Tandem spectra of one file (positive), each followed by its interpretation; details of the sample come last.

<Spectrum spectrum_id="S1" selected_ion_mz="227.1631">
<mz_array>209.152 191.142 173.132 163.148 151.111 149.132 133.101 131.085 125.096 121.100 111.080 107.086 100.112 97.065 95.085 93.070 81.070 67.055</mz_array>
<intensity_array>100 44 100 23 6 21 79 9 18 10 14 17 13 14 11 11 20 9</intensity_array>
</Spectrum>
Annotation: Likely formula C13H22O3 ([M+H]+, ion C13H23O3+). Retention 15.6 min.
Annotated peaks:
  m/z 67.055 C5H7+
  m/z 81.070 C6H9+
  m/z 93.070 C7H9+
  m/z 95.085 C7H11+
  m/z 97.065 C6H9O+
  m/z 107.086 C8H11+
  m/z 111.080 C7H11O+
  m/z 121.100 C9H13+
  m/z 125.096 C8H13O+
  m/z 131.085 C10H11+ loss of C3H12O3
  m/z 133.101 C10H13+ loss of C3H10O3
  m/z 149.132 C11H17+ loss of C2H6O3
  m/z 151.111 C10H15O+ loss of C3H8O2
  m/z 163.148 C12H19+ loss of CH2O2 + H2O
  m/z 173.132 C13H17+ loss of 3 H2O
  m/z 191.142 C13H19O+ loss of 2 H2O
Possible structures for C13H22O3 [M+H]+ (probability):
  21% tridecane-2,7,12-trione, CC(=O)CCCCC(=O)CCCCC(C)=O
  79% other

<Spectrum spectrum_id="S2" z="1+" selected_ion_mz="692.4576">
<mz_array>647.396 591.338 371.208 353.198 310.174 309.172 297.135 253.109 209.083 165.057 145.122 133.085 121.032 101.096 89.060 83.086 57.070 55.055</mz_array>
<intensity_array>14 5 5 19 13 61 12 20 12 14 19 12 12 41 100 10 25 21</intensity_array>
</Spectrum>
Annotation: Best ion formula, uncertain: C35H66NO12+. The call may need more than this one scan. Retention 15.6 min.
Annotated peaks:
  m/z 55.055 C4H7+
  m/z 57.070 C4H9+
  m/z 83.086 C6H11+
  m/z 89.060 C4H9O2+
  m/z 101.096 C6H13O+
  m/z 133.085 C6H13O3+
  m/z 145.122 C8H17O2+
  m/z 165.057 C12H7N+•
  m/z 209.083 C14H11NO+•
  m/z 253.109 C16H15NO2+•
  m/z 297.135 C18H19NO3+•
  m/z 309.172 C20H23NO2+•
  m/z 353.198 C22H27NO3+•
  m/z 591.338 C29H51O12+

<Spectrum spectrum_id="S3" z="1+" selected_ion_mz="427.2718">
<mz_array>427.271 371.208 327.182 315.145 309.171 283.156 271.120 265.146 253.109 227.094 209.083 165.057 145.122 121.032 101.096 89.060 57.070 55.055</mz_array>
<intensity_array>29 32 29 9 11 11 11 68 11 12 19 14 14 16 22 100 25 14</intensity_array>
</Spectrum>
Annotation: Likely formula C20H42O7S ([M+H]+, ion C20H43O7S+). Likely class: Organooxygen compounds. Retention 15.6 min.
Annotated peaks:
  m/z 55.055 C4H7+
  m/z 57.070 C4H9+
  m/z 89.060 C4H9O2+
  m/z 101.096 C6H13O+
  m/z 121.032 C4H9O2S+
  m/z 145.122 C8H17O2+
  m/z 165.057 C6H13O3S+
  m/z 209.083 C8H17O4S+
  m/z 227.094 C8H19O5S+
  m/z 265.146 C12H25O4S+
  m/z 271.120 C10H23O6S+
  m/z 283.156 C12H27O5S+
  m/z 309.171 C14H29O5S+
  m/z 371.208 C16H35O7S+ loss of C4H8
  m/z 427.271 C20H43O7S+ (precursor)
Possible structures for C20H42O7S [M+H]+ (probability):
  11% CCCCOCCOCCOCCS(=O)CCOCCOCCOCCCC (in silico)
  89% other

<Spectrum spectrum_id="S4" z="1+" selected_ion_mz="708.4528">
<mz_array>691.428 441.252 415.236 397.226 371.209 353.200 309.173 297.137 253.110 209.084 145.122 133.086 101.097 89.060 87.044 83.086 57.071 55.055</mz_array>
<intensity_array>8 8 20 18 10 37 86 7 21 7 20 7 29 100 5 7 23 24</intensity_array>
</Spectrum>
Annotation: Best ion formula, uncertain: C32H70NO13S+. Retention 15.6 min.
Annotated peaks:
  m/z 55.055 C4H7+
  m/z 57.071 C4H9+
  m/z 83.086 C6H11+
  m/z 87.044 C4H7O2+
  m/z 89.060 C4H9O2+
  m/z 101.097 C6H13O+
  m/z 133.086 C6H13O3+
  m/z 145.122 C8H17O2+
  m/z 209.084 C8H17O4S+
  m/z 253.110 C10H21O5S+
  m/z 297.137 C12H25O6S+
  m/z 309.173 C14H29O5S+
  m/z 353.200 C19H31NO3S+•
  m/z 371.209 C16H35O7S+
  m/z 415.236 C18H39O8S+
  m/z 691.428 C32H67O13S+ loss of NH3

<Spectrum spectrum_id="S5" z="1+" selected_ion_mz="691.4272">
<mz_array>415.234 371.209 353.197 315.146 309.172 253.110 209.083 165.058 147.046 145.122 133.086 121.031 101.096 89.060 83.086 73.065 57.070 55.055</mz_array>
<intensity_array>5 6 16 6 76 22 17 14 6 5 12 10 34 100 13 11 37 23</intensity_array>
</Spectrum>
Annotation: Best ion formula, uncertain: C32H67O13S+. Another ion of the same compound would help confirm this. Retention 15.6 min.
Annotated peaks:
  m/z 55.055 C4H7+
  m/z 57.070 C4H9+
  m/z 73.065 C4H9O+
  m/z 83.086 C6H11+
  m/z 89.060 C4H9O2+
  m/z 101.096 C6H13O+
  m/z 121.031 C4H9O2S+
  m/z 133.086 C6H13O3+
  m/z 145.122 C8H17O2+
  m/z 147.046 C6H11O2S+
  m/z 165.058 C6H13O3S+
  m/z 209.083 C8H17O4S+
  m/z 253.110 C10H21O5S+
  m/z 309.172 C14H29O5S+
  m/z 315.146 C12H27O7S+
  m/z 371.209 C16H35O7S+
  m/z 415.234 C18H39O8S+

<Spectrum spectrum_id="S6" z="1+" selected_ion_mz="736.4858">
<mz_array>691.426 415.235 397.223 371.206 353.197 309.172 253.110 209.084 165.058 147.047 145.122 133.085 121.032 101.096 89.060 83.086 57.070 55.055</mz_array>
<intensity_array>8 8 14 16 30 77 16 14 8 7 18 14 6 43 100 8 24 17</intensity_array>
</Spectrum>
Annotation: Fragments with one fitting formula: 145.122 C8H17O2+, 133.085 C6H13O3+, 101.096 C6H13O+, 89.060 C4H9O2+, 83.086 C6H11+, 55.055 C4H7+. Often a marker: 89.060 (polyethylene glycol unit); isomers are possible. Retention 15.6 min.

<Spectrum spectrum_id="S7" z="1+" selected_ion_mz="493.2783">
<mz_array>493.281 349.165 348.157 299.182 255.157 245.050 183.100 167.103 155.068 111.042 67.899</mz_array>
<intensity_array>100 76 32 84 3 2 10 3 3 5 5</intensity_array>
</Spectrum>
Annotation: Likely formula C22H46O8S ([M+Na]+, ion C22H46NaO8S+). Retention 15.6 min.
Annotated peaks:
  m/z 111.042 C4H8NaO2+
  m/z 183.100 C8H16NaO3+
  m/z 299.182 C14H28NaO5+
  m/z 349.165 C14H30NaO6S+
  m/z 493.281 C22H46NaO8S+ (precursor)
Possible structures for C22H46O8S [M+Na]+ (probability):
  19% CCCCOCCOCCOCCOCCOCCS(=O)CCOCCOCCCC (in silico)
  81% other

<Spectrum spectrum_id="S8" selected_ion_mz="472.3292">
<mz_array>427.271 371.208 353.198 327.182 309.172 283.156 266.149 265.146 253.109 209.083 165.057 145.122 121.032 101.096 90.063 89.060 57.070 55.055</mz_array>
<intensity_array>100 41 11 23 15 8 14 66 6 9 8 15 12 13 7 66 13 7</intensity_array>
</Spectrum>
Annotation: Fragments with one fitting formula: 145.122 C8H17O2+, 101.096 C6H13O+, 89.060 C4H9O2+, 57.070 C4H9+, 55.055 C4H7+. Often a marker: 89.060 (polyethylene glycol unit); isomers are possible. Retention 15.6 min.

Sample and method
Species: Loktanella acticola
MS platform: Q Exactive Plus
Study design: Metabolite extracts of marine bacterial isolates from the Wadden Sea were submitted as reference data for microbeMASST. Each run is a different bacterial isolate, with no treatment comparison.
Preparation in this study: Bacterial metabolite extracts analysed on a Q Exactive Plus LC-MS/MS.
Material: bacterial metabolite extract
Setting: Wadden Sea isolate
Project: microbeMASST submission MPI Bremen
